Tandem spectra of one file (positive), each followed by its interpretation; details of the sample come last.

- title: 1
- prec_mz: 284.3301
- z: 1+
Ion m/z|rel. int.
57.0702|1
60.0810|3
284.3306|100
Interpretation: Likely formula C19H42N ([M]+, ion C19H42N+). Class: Organonitrogen compounds. RT = 639 s.
Annotated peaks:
  m/z 284.3306 precursor
  m/z 60.0810 C3H10N+
  m/z 57.0702 C4H9+
Chance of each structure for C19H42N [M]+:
  cetrimonium, CCCCCCCCCCCCCCCC[N+](C)(C)C, p=0.17
  something else, p=0.83

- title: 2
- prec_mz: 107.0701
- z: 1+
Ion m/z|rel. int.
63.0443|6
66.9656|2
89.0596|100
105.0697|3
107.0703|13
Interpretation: [M+H]+ of C4H10O3; a weak lead is Diethylene glycol, OCCOCCO or something close to it. Class: Organooxygen compounds. RT = 645 s.
Annotated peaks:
  m/z 107.0703 precursor
  m/z 89.0596 C4H9O2+ (loss of H2O)
  m/z 63.0443 C2H7O2+ (loss of C2H4O)
Chance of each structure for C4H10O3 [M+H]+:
  Diethylene glycol, OCCOCCO, p=0.47
  something else, p=0.53

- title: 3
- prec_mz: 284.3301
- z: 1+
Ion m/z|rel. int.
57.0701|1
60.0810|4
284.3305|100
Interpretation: Likely formula C19H42N ([M]+, ion C19H42N+). RT = 645 s.
Annotated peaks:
  m/z 284.3305 precursor
  m/z 60.0810 C3H10N+
  m/z 57.0701 C4H9+
Chance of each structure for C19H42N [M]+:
  cetrimonium, CCCCCCCCCCCCCCCC[N+](C)(C)C, p=0.17
  something else, p=0.83

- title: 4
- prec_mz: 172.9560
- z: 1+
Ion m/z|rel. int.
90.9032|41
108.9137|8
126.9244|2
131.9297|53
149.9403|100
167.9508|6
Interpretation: Likely inorganic or metal-containing ion. RT = 646 s

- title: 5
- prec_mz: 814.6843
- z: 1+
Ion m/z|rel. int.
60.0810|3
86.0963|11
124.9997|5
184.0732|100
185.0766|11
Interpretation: Lipid SM 42:2;O2 (C47H93N2O6P, [M+H]+); chains and positions are not fixed. The selected precursor is its M+1 isotope peak. RT = 646 s

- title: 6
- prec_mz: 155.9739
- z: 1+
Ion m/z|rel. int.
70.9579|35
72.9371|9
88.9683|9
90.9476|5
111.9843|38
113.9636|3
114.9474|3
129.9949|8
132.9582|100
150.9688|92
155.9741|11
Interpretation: Likely inorganic or metal-containing ion. RT = 648 s

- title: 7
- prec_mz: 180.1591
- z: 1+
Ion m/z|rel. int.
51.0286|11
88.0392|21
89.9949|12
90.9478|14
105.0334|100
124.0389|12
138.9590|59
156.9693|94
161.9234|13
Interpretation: No formula scored well. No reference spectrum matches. RT = 649 s

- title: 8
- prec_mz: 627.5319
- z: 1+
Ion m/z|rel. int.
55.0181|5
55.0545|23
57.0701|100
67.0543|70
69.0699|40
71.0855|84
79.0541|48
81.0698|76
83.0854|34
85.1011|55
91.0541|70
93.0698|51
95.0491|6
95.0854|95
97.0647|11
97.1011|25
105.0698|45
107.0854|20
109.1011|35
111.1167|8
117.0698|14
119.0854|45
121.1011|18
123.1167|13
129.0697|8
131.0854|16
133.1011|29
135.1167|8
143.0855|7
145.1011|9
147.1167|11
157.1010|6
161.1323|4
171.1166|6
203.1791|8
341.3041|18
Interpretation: Ion formula probably C41H71O4+. RT = 652 s.
Annotated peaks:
  m/z 341.3041 C21H41O3+
  m/z 203.1791 C15H23+
  m/z 171.1166 C13H15+
  m/z 161.1323 C12H17+
  m/z 157.1010 C12H13+
  m/z 147.1167 C11H15+
  m/z 145.1011 C11H13+
  m/z 143.0855 C11H11+
  m/z 135.1167 C10H15+
  m/z 133.1011 C10H13+
  m/z 131.0854 C10H11+
  m/z 129.0697 C10H9+
  m/z 123.1167 C9H15+
  m/z 121.1011 C9H13+
  m/z 119.0854 C9H11+
  m/z 117.0698 C9H9+
  m/z 111.1167 C8H15+
  m/z 109.1011 C8H13+
  m/z 107.0854 C8H11+
  m/z 105.0698 C8H9+
  m/z 97.1011 C7H13+
  m/z 97.0647 C6H9O+
  m/z 95.0854 C7H11+
  m/z 95.0491 C6H7O+
  m/z 93.0698 C7H9+
  m/z 91.0541 C7H7+
  m/z 85.1011 C6H13+
  m/z 83.0854 C6H11+
  m/z 81.0698 C6H9+
  m/z 79.0541 C6H7+
  m/z 71.0855 C5H11+
  m/z 69.0699 C5H9+
  m/z 67.0543 C5H7+
  m/z 57.0701 C4H9+
  m/z 55.0545 C4H7+
  m/z 55.0181 C3H3O+

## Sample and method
Species: Mus musculus
Acquired on: Thermo Exactive Plus Orbitrap
Treatment: cystine starvation plus LPS
Material: bone marrow-derived macrophages
Time: 9 h
Method: HILIC, positive mode
Genotype: wild type
Run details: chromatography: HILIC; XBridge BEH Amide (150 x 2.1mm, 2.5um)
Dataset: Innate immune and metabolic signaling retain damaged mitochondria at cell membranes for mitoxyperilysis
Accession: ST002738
